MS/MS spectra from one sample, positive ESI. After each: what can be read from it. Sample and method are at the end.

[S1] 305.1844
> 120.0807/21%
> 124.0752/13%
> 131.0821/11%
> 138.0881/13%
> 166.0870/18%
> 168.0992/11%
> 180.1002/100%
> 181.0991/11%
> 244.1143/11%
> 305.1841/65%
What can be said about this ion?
C17H25N2O3+; most likely C17H24N2O3 as [M+H]+. No structure assigned. A better scan would help confirm this. Elutes at 3.4 min.
Peak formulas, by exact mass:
m/z 120.0807 C8H10N+
m/z 124.0752 C7H10NO+
m/z 131.0821 C5H11N2O2+
m/z 166.0870 C9H12NO2+
m/z 168.0992 C9H14NO2+
m/z 180.1002 C10H14NO2+
m/z 181.0991 C14H13+
m/z 305.1841 C17H25N2O3+ (precursor)

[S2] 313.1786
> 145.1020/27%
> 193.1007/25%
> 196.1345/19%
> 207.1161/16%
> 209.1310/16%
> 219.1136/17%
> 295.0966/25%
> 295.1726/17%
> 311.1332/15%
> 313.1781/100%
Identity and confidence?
Ion formula probably C20H25O3+. A better scan would help confirm this. Elutes at 3.4 min.

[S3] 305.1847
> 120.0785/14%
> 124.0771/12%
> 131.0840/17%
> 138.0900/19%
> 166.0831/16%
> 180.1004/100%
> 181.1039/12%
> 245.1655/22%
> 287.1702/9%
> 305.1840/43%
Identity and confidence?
Ion formula probably C17H25N2O3+. A better scan would help confirm this. Elutes at 3.4 min.
Peak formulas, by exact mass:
m/z 120.0785 C8H10N+
m/z 131.0840 C10H11+
m/z 138.0900 C8H12NO+
m/z 180.1004 C10H14NO2+
m/z 245.1655 C15H21N2O+ loss of C2H4O2
m/z 305.1840 C17H25N2O3+ (precursor)

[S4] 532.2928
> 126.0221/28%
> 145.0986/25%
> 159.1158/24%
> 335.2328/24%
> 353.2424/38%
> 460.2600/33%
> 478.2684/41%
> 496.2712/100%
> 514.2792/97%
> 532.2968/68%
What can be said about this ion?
C26H46NO8S+; most likely C26H45NO8S as [M+H]+. No structure assigned. Likely class: Steroids and steroid derivatives. A better scan would help confirm this. Elutes at 3.4 min.
Peak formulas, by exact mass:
m/z 126.0221 C2H8NO3S+
m/z 145.0986 C11H13+
m/z 159.1158 C12H15+
m/z 335.2328 C24H31O+
m/z 353.2424 C24H33O2+
m/z 496.2712 C26H42NO6S+ loss of 2 H2O
m/z 514.2792 C26H44NO7S+ loss of H2O

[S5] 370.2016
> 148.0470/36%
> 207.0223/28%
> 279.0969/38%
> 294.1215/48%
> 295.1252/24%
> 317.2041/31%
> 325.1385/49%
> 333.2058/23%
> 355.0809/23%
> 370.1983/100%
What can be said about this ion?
Ion formula probably C22H28NO4+. Much of the strong signal is not assigned to this ion. Elutes at 3.4 min.

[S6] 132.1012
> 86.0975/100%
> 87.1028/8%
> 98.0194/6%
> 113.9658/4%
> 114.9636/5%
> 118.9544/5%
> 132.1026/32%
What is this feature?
Tentatively Leucine, CC(C)CC(N)C(=O)O or a related isomer (C6H13NO2, [M+H]+). Likely class: Carboxylic acids and derivatives. Elutes at 3.4 min.
Peak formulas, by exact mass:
m/z 86.0975 C5H12N+ loss of CH2O2
m/z 132.1026 C6H14NO2+ (precursor)
Structure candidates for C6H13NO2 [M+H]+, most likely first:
Leucine, CC(C)CC(N)C(=O)O 0.51
Isoleucine, CCC(C)C(N)C(=O)O 0.07
none of these 0.42

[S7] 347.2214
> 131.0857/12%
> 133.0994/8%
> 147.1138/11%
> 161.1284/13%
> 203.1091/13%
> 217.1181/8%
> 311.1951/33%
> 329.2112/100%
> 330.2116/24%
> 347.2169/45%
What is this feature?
C21H31O4+; most likely C21H30O4 as [M+H]+. No structure assigned. Elutes at 3.4 min.
Peak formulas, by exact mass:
m/z 131.0857 C10H11+
m/z 133.0994 C10H13+
m/z 311.1951 C21H27O2+ loss of 2 H2O
m/z 329.2112 C21H29O3+ loss of H2O
m/z 347.2169 C21H31O4+ (precursor)

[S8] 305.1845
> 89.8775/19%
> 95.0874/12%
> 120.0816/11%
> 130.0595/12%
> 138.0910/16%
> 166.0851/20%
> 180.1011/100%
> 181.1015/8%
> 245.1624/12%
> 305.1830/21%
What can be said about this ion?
Ion formula probably C17H25N2O3+. A better scan would help confirm this. Elutes at 3.4 min.
Peak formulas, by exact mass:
m/z 120.0816 C8H10N+
m/z 138.0910 C8H12NO+
m/z 166.0851 C9H12NO2+
m/z 180.1011 C10H14NO2+
m/z 245.1624 C15H21N2O+ loss of C2H4O2
m/z 305.1830 C17H25N2O3+ (precursor)

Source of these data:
Source: Mus musculus
Acquired on: maXis
Time: 5 months
Antibiotics: none
Method: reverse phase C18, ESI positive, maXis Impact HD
Strain: C57Bl/6
Treatment: high-fat diet
Health: FVB, NASH driven HCC
Extract: ethanol-water (9:1)
Material: feces
Project: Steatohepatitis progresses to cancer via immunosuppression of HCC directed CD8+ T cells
